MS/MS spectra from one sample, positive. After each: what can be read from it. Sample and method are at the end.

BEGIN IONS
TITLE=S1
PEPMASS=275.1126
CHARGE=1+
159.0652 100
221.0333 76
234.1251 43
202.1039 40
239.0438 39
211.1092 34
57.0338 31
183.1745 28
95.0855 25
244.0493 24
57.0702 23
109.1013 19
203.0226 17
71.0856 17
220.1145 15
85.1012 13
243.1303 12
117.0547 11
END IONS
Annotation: Tentative composition C12H19O7+. A better scan would help confirm this. Much of the strong signal is not assigned to this ion. It comes off at 376 s.

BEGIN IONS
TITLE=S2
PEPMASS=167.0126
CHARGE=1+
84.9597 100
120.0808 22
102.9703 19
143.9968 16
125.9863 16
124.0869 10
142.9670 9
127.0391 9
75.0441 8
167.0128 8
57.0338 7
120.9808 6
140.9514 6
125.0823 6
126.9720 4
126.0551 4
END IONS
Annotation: Likely inorganic or metal-containing ion. Estimated probability 0.80. It comes off at 380 s.

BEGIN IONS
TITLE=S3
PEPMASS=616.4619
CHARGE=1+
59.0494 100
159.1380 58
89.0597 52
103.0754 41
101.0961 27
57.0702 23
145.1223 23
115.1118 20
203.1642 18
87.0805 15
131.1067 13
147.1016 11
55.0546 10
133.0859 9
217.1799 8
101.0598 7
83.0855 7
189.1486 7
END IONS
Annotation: Tentatively CCCCCCCCCCOCCOCCOCCOCCOCCOCCOCCOCCOCCOCCO or a related isomer (C30H62O11, [M+NH4]+). Estimated probability 0.51. It comes off at 381 s.

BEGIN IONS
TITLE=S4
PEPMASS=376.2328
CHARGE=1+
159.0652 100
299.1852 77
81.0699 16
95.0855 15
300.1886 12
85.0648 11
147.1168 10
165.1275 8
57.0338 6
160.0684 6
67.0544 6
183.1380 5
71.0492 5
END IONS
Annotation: Tentative composition C18H34NO7+. It comes off at 381 s.

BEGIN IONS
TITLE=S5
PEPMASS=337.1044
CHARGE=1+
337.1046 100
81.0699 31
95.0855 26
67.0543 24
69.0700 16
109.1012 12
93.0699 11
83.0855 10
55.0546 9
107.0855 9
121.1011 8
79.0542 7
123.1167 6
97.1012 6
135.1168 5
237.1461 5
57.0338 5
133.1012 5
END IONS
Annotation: Fragment formulas: 109.1012 C8H13+, 95.0855 C7H11+, 93.0699 C7H9+, 81.0699 C6H9+, 69.0700 C5H9+, 67.0543 C5H7+. Likely formula C18H18O5 ([M+Na]+, ion C18H18NaO5+). Estimated probability 0.77. It comes off at 381 s.

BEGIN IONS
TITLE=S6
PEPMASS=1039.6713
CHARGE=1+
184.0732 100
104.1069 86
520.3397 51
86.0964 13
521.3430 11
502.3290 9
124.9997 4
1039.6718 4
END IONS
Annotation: Tentative composition C52H101N2O14P2+. Likely class: Glycerophospholipids. Estimated probability 0.84. It comes off at 384 s.

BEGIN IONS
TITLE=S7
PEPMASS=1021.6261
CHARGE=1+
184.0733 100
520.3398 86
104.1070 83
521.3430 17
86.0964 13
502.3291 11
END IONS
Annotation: Small ions: 104.1070 C5H14NO+, 86.0964 C5H12N+. Commonly read as 104.1070 (choline), though other structures fit. It comes off at 385 s.

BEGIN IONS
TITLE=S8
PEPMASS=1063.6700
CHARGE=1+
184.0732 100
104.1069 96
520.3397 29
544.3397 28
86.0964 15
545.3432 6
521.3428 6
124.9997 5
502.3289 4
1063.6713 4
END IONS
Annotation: Small ions: 104.1069 C5H14NO+, 86.0964 C5H12N+. Commonly read as 104.1069 (choline), though other structures fit. It comes off at 386 s.

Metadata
Organism: Baboon
MS platform: Q Exactive
Study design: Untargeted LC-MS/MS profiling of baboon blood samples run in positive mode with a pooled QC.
Preparation in this study: Polar C18 column, positive polarity, Q Exactive Plus, data-dependent MS2.
Material: blood
Method: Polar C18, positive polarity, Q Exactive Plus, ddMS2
Dataset: UTEP Baboon Blood Polar-C18 Positive-Polarity QExactivePlus ddMS2
